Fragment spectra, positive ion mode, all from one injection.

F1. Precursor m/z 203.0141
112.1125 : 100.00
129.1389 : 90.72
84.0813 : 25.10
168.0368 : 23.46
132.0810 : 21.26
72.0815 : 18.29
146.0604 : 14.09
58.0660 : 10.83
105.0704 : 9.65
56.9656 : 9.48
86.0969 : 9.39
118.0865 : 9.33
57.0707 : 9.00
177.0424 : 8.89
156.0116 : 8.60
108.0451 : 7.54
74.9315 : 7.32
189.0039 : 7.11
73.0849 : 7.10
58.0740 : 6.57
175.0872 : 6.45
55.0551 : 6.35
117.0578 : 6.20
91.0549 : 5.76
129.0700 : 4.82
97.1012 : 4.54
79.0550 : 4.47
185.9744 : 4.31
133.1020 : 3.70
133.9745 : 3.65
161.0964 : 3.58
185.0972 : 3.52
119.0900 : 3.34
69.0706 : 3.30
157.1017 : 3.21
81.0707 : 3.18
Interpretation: Fragments with one fitting formula: 108.0451 C6H6NO+, 55.0551 C4H7+. Formula: undetermined. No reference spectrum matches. tR 2.4 min.

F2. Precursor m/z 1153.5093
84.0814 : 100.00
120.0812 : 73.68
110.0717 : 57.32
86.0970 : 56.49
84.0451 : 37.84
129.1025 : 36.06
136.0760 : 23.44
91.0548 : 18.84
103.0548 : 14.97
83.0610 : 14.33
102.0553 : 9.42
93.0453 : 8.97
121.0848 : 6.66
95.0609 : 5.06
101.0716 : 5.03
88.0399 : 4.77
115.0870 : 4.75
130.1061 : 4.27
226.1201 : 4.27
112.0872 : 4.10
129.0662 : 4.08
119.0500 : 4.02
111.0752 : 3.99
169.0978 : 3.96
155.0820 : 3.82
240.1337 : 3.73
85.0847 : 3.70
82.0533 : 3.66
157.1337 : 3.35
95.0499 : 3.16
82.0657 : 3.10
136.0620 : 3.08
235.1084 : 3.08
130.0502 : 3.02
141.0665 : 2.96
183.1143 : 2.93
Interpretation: Fragments with one fitting formula: 136.0760 C8H10NO+, 120.0812 C8H10N+, 110.0717 C5H8N3+, 103.0548 C8H7+, 102.0553 C4H8NO2+, 101.0716 C4H9N2O+, 95.0609 C5H7N2+, 93.0453 C5H5N2+, 91.0548 C7H7+, 86.0970 C5H12N+, 84.0814 C5H10N+, 84.0451 C4H6NO+, 83.0610 C4H7N2+. Possible markers: 136.0760 (tyrosine immonium), 120.0812 (phenylalanine immonium), 110.0717 (histidine immonium). Formula: undetermined. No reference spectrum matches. tR 6.0 min.

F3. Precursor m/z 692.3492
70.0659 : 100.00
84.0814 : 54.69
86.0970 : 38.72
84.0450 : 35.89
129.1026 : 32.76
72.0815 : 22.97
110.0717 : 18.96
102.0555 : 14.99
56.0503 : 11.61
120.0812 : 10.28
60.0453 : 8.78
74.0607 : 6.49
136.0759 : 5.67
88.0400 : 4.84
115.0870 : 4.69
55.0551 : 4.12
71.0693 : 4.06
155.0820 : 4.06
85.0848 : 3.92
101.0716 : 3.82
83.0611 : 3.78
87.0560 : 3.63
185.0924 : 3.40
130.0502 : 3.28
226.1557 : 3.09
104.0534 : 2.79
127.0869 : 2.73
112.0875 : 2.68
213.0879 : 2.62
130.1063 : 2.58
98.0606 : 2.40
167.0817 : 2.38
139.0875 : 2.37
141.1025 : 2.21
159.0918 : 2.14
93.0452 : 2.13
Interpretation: Fragments with one fitting formula: 129.1026 C6H13N2O+, 120.0812 C8H10N+, 110.0717 C5H8N3+, 102.0555 C4H8NO2+, 86.0970 C5H12N+, 84.0814 C5H10N+, 84.0450 C4H6NO+, 74.0607 C3H8NO+, 72.0815 C4H10N+, 70.0659 C4H8N+, 60.0453 C2H6NO+, 56.0503 C3H6N+. Possible markers: 110.0717 (histidine immonium), 86.0970 (leucine or isoleucine immonium), 84.0814 (lysine or pipecolate immonium). Formula: undetermined. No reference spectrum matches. tR 2.3 min.

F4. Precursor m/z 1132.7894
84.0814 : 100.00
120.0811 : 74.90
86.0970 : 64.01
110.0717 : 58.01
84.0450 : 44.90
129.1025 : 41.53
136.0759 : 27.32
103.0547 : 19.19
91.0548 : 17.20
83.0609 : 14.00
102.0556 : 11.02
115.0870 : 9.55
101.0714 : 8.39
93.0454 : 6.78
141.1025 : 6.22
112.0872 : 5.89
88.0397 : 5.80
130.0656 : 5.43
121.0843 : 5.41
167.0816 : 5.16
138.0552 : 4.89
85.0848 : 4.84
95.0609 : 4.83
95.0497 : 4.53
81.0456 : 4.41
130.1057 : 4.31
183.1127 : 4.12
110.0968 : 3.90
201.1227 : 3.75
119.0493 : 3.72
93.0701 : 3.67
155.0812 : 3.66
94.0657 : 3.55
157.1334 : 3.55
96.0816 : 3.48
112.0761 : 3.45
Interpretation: Fragments with one fitting formula: 130.0656 C9H8N+, 120.0811 C8H10N+, 115.0870 C5H11N2O+, 112.0872 C5H10N3+, 110.0717 C5H8N3+, 103.0547 C8H7+, 102.0556 C4H8NO2+, 101.0714 C4H9N2O+, 93.0454 C5H5N2+, 91.0548 C7H7+, 88.0397 C3H6NO2+, 86.0970 C5H12N+, 84.0814 C5H10N+, 84.0450 C4H6NO+, 83.0609 C4H7N2+. Possible markers: 120.0811 (phenylalanine immonium), 110.0717 (histidine immonium), 91.0548 (benzyl or tropylium). Formula: undetermined. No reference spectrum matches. tR 6.0 min.

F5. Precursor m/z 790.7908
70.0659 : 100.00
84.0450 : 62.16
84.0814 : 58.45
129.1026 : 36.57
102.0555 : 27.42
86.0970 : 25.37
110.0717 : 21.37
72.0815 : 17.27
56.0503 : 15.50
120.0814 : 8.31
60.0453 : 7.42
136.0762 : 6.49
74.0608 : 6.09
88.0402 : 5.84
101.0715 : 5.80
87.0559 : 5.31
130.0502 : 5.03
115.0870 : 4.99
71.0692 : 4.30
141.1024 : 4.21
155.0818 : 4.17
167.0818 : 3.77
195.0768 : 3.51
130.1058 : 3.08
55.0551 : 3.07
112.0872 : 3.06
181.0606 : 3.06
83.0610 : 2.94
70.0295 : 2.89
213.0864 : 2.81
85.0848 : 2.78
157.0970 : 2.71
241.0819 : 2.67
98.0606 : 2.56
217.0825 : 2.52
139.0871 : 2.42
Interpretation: Fragments with one fitting formula: 136.0762 C8H10NO+, 130.0502 C5H8NO3+, 120.0814 C8H10N+, 110.0717 C5H8N3+, 102.0555 C4H8NO2+, 101.0715 C4H9N2O+, 88.0402 C3H6NO2+, 87.0559 C3H7N2O+, 86.0970 C5H12N+, 84.0814 C5H10N+, 84.0450 C4H6NO+, 74.0608 C3H8NO+, 72.0815 C4H10N+, 70.0659 C4H8N+, 60.0453 C2H6NO+, 56.0503 C3H6N+. Possible markers: 110.0717 (histidine immonium), 86.0970 (leucine or isoleucine immonium), 84.0814 (lysine or pipecolate immonium). Formula: undetermined. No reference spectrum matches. tR 2.3 min.

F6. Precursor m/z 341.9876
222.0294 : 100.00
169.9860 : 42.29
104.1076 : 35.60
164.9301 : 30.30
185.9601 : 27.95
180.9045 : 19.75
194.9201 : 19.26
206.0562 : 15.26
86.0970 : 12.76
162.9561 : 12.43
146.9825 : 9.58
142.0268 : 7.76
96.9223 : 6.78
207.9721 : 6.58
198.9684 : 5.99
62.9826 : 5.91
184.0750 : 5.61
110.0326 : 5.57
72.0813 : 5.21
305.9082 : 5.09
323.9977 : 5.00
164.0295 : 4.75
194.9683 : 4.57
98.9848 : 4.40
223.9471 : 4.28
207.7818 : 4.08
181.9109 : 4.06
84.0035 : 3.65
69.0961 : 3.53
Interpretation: Fragments with one fitting formula: 104.1076 C5H14NO+, 86.0970 C5H12N+, 72.0813 C4H10N+. Possible markers: 104.1076 (choline). Formula: undetermined. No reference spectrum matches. tR 0.4 min.

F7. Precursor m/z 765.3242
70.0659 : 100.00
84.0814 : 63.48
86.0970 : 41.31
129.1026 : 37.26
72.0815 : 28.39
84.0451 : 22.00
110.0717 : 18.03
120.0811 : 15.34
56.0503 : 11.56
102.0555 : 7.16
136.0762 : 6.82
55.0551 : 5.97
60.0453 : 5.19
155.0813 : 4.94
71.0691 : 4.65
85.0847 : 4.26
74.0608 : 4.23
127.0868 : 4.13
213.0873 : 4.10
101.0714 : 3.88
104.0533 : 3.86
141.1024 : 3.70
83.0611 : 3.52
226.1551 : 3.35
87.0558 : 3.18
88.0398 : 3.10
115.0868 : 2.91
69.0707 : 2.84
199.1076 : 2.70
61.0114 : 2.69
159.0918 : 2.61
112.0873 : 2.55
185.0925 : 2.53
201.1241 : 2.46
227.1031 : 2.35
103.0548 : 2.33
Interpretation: Fragments with one fitting formula: 136.0762 C8H10NO+, 120.0811 C8H10N+, 110.0717 C5H8N3+, 102.0555 C4H8NO2+, 86.0970 C5H12N+, 84.0814 C5H10N+, 84.0451 C4H6NO+, 72.0815 C4H10N+, 70.0659 C4H8N+, 60.0453 C2H6NO+, 56.0503 C3H6N+, 55.0551 C4H7+. Possible markers: 120.0811 (phenylalanine immonium), 110.0717 (histidine immonium), 86.0970 (leucine or isoleucine immonium). Formula: undetermined. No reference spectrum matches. tR 2.4 min.

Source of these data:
Organism: Mus musculus
Mass spectrometer: Q Exactive Plus
Method: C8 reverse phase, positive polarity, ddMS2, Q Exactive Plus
Latitude and longitude as deposited: 35.19 N, 97.44 W
Health: healthy
Material: lung tissue
Extract: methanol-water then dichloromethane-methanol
Treatment: uninfected control
Study: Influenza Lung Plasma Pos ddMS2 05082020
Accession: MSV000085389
